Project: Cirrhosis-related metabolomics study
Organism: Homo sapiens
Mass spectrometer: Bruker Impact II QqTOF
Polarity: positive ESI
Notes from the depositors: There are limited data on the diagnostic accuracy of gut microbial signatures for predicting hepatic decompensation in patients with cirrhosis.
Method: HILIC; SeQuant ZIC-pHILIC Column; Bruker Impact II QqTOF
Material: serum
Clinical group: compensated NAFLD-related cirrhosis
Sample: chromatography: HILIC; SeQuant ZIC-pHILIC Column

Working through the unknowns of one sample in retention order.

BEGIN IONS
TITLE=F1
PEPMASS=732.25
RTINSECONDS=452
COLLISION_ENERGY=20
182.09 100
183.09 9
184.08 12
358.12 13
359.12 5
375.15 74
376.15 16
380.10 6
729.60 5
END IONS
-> Likely formula C15H19NO9 ([2M+NH4]+, ion C30H42N3O18+). This ion alone may not settle the call.

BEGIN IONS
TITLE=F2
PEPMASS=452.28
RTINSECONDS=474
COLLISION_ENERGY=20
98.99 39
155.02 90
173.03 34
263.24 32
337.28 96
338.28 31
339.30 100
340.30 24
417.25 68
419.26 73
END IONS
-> Ion formula probably C21H43NO7P+. This ion alone may not settle the call.

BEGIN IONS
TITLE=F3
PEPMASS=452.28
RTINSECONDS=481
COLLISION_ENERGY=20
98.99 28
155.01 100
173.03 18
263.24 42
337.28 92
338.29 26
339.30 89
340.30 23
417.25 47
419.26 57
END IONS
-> Ion formula probably C21H43NO7P+. This ion alone may not settle the call.

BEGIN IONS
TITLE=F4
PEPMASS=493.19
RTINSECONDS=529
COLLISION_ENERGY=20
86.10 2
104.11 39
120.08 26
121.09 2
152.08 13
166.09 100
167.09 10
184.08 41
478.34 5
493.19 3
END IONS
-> Ion formula probably C21H29N6O6S+. The call may need more than this one scan.

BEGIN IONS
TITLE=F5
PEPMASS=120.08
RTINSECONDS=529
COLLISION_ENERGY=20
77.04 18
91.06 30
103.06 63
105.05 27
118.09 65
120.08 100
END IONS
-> Ion formula probably C5H14NS+. This ion alone may not settle the call.

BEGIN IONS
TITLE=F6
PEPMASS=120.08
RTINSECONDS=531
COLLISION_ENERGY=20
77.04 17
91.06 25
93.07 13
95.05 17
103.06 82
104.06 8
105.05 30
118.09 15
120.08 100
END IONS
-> Ion formula probably C5H14NS+. This ion alone may not settle the call.

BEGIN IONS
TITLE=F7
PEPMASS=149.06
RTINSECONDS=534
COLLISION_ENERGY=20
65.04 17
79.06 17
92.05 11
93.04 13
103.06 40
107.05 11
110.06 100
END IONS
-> Ion formula probably C6H13O2S+. This ion alone may not settle the call.

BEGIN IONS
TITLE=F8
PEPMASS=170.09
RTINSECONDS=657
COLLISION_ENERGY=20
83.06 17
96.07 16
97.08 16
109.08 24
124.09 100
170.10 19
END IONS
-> Composition C7H12N3O2+; not identified further. This scan alone may not settle the call.
